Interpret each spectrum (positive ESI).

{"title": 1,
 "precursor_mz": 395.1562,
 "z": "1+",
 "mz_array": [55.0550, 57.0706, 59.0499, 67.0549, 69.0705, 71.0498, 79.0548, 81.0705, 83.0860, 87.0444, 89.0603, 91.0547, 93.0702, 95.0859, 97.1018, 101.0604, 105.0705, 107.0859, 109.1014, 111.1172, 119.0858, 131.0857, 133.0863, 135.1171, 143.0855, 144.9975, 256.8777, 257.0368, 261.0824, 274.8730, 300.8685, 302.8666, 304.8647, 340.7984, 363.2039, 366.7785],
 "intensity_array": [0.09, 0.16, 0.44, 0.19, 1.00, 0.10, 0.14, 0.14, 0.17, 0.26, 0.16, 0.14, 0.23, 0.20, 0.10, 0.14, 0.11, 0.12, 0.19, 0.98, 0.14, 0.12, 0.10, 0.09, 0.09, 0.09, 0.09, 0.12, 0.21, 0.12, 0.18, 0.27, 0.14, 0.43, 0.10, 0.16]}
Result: Precursor loses C12H20O10 to 71.0498. By mass alone: 143.0855 C11H11+, 135.1171 C10H15+, 133.0863 C6H13O3+, 131.0857 C10H11+, 119.0858 C9H11+, 111.1172 C8H15+, 109.1014 C8H13+, 107.0859 C8H11+, 105.0705 C8H9+, 101.0604 C5H9O2+, 97.1018 C7H13+, 95.0859 C7H11+, 93.0702 C7H9+, 91.0547 C7H7+, 89.0603 C4H9O2+, 87.0444 C4H7O2+, 83.0860 C6H11+, 81.0705 C6H9+, 79.0548 C6H7+, 71.0498 C4H7O+, 69.0705 C5H9+, 67.0549 C5H7+, 59.0499 C3H7O+, 57.0706 C4H9+, 55.0550 C4H7+. Commonly read as 89.0603 (polyethylene glycol unit), though other structures fit. Formula candidates: C16H27O11+, score 0.19. Observed at 1787 s.

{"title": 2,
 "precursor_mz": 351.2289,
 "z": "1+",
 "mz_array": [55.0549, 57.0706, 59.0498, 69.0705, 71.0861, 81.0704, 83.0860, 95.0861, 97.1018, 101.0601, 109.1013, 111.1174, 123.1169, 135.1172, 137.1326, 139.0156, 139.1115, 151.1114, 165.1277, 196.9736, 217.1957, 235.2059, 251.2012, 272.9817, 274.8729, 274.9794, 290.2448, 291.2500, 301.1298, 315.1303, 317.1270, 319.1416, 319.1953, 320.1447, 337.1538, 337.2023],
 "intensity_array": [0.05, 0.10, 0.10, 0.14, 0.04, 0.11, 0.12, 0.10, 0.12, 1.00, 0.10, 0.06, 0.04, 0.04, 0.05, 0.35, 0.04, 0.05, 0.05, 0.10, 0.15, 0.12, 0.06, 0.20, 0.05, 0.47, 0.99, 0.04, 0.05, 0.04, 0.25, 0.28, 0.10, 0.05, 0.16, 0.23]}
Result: By mass alone: 111.1174 C8H15+, 109.1013 C8H13+, 101.0601 C5H9O2+, 97.1018 C7H13+, 95.0861 C7H11+, 83.0860 C6H11+, 81.0704 C6H9+, 69.0705 C5H9+, 59.0498 C3H7O+, 57.0706 C4H9+. Observed at 1787 s.

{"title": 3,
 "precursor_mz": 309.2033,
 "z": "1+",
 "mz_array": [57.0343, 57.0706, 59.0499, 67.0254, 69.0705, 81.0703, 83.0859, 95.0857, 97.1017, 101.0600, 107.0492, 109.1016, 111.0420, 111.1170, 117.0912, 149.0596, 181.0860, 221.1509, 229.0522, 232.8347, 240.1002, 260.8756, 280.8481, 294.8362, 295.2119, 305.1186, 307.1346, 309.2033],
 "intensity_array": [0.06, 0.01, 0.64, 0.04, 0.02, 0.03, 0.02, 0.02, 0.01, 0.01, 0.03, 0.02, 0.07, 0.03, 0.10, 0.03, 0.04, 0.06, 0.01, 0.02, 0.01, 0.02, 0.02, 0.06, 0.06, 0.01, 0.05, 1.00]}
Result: [M+Na]+ of C16H30O4; best candidate, uncertain: 2,2,4-Trimethyl-1,3-pentadienol diisobutyrate, CC(C)C(=O)OCC(C)(C)C(OC(=O)C(C)C)C(C)C. Confidence 0.52. Observed at 1788 s.
Assigned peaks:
57.0343 C3H5O+
59.0499 C3H7O+
107.0492 C7H7O+
111.0420 C4H8NaO2+
111.1170 C8H15+
117.0912 C6H13O2+
309.2033 C16H30NaO4+ (precursor)
Possible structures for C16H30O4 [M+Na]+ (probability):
2,2,4-Trimethyl-1,3-pentadienol diisobutyrate, CC(C)C(=O)OCC(C)(C)C(OC(=O)C(C)C)C(C)C, p=52%
none of these, p=48%

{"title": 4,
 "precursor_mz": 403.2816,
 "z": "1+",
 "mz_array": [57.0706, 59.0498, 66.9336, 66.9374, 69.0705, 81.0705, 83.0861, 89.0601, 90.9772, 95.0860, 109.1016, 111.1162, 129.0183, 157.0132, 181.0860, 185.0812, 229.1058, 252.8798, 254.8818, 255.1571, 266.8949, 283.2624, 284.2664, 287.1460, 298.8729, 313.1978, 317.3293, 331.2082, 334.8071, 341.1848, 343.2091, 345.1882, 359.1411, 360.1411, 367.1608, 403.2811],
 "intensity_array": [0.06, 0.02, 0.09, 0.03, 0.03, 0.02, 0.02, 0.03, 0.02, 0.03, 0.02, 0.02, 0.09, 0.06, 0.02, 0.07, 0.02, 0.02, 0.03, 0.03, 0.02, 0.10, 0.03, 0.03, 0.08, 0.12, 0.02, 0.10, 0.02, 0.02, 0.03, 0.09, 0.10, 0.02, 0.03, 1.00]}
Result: The ion is C23H40NaO4+. This ion alone may not settle the call. Observed at 1788 s.

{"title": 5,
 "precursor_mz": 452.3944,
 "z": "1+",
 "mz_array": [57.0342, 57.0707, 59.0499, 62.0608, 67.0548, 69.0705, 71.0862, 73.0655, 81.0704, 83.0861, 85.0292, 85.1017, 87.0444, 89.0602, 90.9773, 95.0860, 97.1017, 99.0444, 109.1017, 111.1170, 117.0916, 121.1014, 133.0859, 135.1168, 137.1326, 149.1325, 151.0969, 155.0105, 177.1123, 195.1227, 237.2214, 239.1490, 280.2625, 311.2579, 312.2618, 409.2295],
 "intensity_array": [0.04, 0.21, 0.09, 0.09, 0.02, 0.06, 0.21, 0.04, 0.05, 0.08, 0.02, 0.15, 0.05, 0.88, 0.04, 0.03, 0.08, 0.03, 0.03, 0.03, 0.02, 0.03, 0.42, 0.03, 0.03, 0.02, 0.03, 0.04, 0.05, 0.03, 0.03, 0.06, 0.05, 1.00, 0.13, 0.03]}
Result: Ion C24H54NO6+, likely [M+NH4]+ of C24H50O6; structure open. Confidence 0.83. Observed at 1789 s.
Assigned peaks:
57.0707 C4H9+
59.0499 C3H7O+
69.0705 C5H9+
71.0862 C5H11+
73.0655 C4H9O+
81.0704 C6H9+
83.0861 C6H11+
85.1017 C6H13+
87.0444 C4H7O2+
97.1017 C7H13+
239.1490 C10H23O6+
Possible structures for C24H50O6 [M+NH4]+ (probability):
CCCCCCCCCCCCCCOCCOCCOCCOCCOCCO, p=43%
none of these, p=57%

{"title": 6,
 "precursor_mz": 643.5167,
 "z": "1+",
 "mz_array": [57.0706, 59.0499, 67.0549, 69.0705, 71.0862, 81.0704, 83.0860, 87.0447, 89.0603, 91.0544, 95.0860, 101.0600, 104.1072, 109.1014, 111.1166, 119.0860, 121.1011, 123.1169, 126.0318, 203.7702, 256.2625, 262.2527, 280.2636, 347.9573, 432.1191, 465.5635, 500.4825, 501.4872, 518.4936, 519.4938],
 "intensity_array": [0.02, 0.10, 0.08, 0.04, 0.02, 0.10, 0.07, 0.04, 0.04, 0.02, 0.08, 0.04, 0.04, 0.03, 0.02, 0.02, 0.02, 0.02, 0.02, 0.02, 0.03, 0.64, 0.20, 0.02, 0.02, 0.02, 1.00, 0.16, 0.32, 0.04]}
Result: Tentatively CCCCCCCCCC=CCCC=CC(O)C(COP(=O)(O)CCN)NC(=O)CCCCCCCCCCCCCCC or a related isomer (C36H71N2O5P, [M+H]+). Confidence 0.52. Observed at 1790 s.
Assigned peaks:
59.0499 C3H7O+
67.0549 C5H7+
81.0704 C6H9+
83.0860 C6H11+
95.0860 C7H11+
101.0600 C5H9O2+
104.1072 C5H14NO+
280.2636 C18H34NO+
500.4825 C34H62NO+
518.4936 C34H64NO2+
Possible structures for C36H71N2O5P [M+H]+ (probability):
CCCCCCCCCC=CCCC=CC(O)C(COP(=O)(O)CCN)NC(=O)CCCCCCCCCCCCCCC, p=38%
none of these, p=62%

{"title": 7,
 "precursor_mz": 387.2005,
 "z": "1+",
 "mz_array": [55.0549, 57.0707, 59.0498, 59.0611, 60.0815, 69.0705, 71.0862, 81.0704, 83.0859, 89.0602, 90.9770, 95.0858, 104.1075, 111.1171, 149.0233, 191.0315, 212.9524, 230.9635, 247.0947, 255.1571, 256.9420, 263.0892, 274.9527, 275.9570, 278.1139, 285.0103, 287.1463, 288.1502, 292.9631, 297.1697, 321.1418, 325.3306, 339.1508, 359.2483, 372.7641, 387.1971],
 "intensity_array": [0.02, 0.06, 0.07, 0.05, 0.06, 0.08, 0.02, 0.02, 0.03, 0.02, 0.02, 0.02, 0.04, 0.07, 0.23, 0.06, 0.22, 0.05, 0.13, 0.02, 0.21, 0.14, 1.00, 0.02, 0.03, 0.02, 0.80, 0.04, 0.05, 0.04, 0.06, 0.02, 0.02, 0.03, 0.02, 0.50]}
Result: Best ion formula, uncertain: C19H31O8+. The call may need more than this one scan. Observed at 1790 s.

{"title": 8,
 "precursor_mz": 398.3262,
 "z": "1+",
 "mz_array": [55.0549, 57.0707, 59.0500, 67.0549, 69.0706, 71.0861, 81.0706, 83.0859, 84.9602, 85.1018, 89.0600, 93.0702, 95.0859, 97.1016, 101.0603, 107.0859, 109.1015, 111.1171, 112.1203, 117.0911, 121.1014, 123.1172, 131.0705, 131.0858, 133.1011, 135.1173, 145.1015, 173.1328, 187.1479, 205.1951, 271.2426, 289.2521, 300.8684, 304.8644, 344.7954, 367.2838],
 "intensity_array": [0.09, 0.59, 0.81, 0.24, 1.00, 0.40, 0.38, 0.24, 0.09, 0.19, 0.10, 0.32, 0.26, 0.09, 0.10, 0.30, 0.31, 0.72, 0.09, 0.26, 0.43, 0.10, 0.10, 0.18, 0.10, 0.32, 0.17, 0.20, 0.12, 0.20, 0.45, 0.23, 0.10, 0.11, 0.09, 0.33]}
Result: A weak lead: MG 20:3, C23H40O4, [M+NH4]+. Confidence 0.67. Observed at 1792 s.
Assigned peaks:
55.0549 C4H7+
57.0707 C4H9+
59.0500 C3H7O+
67.0549 C5H7+
69.0706 C5H9+
71.0861 C5H11+
81.0706 C6H9+
83.0859 C6H11+
85.1018 C6H13+
93.0702 C7H9+
95.0859 C7H11+
97.1016 C7H13+
101.0603 C5H9O2+
107.0859 C8H11+
109.1015 C8H13+
111.1171 C8H15+
117.0911 C6H13O2+
121.1014 C9H13+
123.1172 C9H15+
131.0705 C6H11O3+
131.0858 C10H11+
133.1011 C10H13+
135.1173 C10H15+
145.1015 C11H13+
173.1328 C13H17+
187.1479 C14H19+
205.1951 C15H25+
271.2426 C20H31+

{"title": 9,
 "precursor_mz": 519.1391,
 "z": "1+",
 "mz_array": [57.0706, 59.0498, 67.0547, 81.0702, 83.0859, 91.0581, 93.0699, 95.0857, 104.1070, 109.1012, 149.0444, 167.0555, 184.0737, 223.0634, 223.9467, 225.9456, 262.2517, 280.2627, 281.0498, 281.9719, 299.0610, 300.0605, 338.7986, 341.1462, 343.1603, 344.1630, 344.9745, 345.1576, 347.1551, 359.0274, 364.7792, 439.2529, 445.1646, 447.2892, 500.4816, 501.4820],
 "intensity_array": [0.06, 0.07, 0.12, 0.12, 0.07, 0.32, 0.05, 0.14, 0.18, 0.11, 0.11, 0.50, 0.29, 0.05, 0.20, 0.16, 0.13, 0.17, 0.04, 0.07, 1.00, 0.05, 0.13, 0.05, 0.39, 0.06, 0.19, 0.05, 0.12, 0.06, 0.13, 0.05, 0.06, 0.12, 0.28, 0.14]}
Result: Reads as metal adduct ion. Confidence 0.80. Observed at 1792 s.

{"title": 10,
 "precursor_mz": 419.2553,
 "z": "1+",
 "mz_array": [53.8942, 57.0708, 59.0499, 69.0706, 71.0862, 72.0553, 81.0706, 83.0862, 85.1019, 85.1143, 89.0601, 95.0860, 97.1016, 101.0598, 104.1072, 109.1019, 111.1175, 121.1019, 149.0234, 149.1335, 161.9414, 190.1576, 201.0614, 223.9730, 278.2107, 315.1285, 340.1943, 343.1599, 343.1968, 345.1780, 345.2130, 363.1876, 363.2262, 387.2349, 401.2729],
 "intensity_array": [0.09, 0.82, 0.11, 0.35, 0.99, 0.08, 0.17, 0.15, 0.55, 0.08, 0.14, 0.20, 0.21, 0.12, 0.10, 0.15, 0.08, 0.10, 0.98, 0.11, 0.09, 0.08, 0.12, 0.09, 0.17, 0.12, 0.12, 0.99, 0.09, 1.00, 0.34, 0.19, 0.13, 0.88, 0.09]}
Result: Best ion formula, uncertain: C23H40KO4+. This ion alone may not settle the call. Observed at 1792 s.

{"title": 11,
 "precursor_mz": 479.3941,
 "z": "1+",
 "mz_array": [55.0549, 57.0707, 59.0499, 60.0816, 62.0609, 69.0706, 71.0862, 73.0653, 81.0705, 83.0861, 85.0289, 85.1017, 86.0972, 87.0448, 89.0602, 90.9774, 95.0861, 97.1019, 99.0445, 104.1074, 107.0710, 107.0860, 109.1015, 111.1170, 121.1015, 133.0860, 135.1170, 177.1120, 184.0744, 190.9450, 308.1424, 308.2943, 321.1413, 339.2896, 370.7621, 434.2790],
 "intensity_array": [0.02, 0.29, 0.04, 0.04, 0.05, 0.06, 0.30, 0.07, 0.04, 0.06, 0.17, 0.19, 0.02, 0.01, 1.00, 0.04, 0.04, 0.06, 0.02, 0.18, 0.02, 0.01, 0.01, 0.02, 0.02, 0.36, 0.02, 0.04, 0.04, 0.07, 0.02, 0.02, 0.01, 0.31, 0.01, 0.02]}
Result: Tentatively 3,6,9,12,15,18-Hexaoxadotriacontan-1-ol, CCCCCCCCCCCCCCOCCOCCOCCOCCOCCOCCO or a related isomer (C26H54O7, [M+H]+). Confidence 0.63. Observed at 1794 s.
Assigned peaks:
57.0707 C4H9+
59.0499 C3H7O+
69.0706 C5H9+
71.0862 C5H11+
73.0653 C4H9O+
81.0705 C6H9+
83.0861 C6H11+
85.0289 C4H5O2+
85.1017 C6H13+
95.0861 C7H11+
97.1019 C7H13+
Possible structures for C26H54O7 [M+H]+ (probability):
3,6,9,12,15,18-Hexaoxadotriacontan-1-ol, CCCCCCCCCCCCCCOCCOCCOCCOCCOCCOCCO, p=63%
none of these, p=37%

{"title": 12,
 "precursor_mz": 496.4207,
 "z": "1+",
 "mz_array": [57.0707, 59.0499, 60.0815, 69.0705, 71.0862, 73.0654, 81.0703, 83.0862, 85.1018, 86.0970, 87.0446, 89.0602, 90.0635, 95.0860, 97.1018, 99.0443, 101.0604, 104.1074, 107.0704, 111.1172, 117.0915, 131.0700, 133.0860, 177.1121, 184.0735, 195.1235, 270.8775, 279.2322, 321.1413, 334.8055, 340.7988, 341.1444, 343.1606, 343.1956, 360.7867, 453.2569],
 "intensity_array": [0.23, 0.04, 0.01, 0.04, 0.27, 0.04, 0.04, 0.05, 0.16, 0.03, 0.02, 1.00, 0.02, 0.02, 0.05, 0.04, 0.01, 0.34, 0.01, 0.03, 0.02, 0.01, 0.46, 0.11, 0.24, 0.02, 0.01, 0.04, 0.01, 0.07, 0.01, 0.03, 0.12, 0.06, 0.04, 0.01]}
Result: Best ion formula, uncertain: C26H58NO7+. Confidence 0.75. Observed at 1796 s.
Assigned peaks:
57.0707 C4H9+
59.0499 C3H7O+
69.0705 C5H9+
71.0862 C5H11+
73.0654 C4H9O+
83.0862 C6H11+
85.1018 C6H13+
97.1018 C7H13+
99.0443 C5H7O2+

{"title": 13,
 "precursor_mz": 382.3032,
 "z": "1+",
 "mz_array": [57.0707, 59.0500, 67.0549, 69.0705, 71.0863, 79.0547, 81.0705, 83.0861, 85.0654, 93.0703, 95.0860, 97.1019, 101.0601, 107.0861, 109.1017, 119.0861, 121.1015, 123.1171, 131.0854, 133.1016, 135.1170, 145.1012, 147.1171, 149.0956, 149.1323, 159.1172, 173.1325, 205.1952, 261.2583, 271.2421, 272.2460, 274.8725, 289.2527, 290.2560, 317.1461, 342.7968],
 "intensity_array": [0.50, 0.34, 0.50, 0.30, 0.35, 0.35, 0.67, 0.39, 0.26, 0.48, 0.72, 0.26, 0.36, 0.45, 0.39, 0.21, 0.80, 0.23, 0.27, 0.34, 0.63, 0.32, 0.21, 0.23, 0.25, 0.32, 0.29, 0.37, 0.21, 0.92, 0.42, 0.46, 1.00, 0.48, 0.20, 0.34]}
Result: A weak lead: MG 20:3, C23H40O4, [M+H]+. The selected precursor is its M+1 isotope peak. Confidence 0.65. Observed at 1796 s.

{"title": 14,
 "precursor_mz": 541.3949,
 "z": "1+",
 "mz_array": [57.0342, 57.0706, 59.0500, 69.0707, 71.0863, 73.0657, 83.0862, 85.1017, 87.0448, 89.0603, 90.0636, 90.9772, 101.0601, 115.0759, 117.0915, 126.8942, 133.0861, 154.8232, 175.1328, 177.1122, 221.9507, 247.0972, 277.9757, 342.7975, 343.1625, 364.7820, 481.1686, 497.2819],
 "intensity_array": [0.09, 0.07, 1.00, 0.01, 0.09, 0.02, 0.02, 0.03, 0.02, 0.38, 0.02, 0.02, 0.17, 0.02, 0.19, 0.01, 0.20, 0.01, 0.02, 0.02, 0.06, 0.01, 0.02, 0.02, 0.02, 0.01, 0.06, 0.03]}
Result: Likely PPG (9), CC(O)COC(C)COC(C)COC(C)COC(C)COC(C)COC(C)COC(C)COC(C)CO or a close isomer (C27H56O10, [M+H]+). Class: Organooxygen compounds. Confidence 0.78. Observed at 1797 s.
Assigned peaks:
57.0342 C3H5O+
57.0706 C4H9+
59.0500 C3H7O+
71.0863 C5H11+
89.0603 C4H9O2+
101.0601 C5H9O2+
117.0915 C6H13O2+
133.0861 C6H13O3+
Possible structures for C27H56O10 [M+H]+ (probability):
PPG (9), CC(O)COC(C)COC(C)COC(C)COC(C)COC(C)COC(C)COC(C)COC(C)CO, p=50%
none of these, p=50%

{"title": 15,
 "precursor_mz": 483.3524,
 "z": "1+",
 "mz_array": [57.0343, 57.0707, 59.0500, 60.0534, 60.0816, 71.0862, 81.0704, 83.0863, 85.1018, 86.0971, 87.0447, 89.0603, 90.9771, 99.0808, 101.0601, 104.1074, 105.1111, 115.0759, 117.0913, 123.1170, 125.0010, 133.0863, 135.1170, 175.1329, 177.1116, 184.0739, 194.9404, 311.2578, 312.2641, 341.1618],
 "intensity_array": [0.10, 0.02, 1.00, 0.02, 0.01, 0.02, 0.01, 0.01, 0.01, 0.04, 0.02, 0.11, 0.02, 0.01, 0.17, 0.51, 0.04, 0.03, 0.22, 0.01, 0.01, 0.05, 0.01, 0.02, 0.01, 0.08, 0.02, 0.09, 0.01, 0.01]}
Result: Tentatively CC(O)COC(C)COC(C)COC(C)COCC(C)OCC(C)OCC(C)OCC(C)O or a related isomer (C24H50O9, [M+H]+). Confidence 0.50. Observed at 1799 s.
Assigned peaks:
57.0343 C3H5O+
59.0500 C3H7O+
89.0603 C4H9O2+
101.0601 C5H9O2+
117.0913 C6H13O2+
133.0863 C6H13O3+
Possible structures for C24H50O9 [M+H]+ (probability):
PPG (8), CC(O)COC(C)COC(C)COC(C)COC(C)COC(C)COC(C)COC(C)CO, p=30%
CC(O)COC(C)COC(C)COC(C)COCC(C)OCC(C)OCC(C)OCC(C)O, p=9%
none of these, p=61%

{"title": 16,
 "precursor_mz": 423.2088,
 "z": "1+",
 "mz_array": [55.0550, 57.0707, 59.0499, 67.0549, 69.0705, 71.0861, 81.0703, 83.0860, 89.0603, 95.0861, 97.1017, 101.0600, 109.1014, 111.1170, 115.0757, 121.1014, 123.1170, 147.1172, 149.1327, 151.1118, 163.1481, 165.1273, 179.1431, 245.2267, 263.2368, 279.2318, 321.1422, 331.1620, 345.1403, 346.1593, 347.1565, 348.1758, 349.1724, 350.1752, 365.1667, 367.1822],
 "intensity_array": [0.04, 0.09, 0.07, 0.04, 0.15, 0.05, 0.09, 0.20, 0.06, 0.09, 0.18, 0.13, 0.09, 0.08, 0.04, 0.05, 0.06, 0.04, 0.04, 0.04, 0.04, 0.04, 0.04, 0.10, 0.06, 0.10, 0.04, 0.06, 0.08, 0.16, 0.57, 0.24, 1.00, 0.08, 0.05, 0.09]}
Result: By mass alone: 123.1170 C9H15+, 111.1170 C8H15+, 109.1014 C8H13+, 101.0600 C5H9O2+, 97.1017 C7H13+, 95.0861 C7H11+, 89.0603 C4H9O2+, 83.0860 C6H11+, 81.0703 C6H9+, 71.0861 C5H11+, 69.0705 C5H9+, 59.0499 C3H7O+. Formula candidates: C27H32ClO2+, score 0.19. Observed at 1800 s.

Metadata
Sample origin: Bathymodiolus puteoserpentis
Acquired on: Q Exactive
Preparation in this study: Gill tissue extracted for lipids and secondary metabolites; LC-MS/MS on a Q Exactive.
Sample: material: gill tissue
Title: Bathymodiolus comp
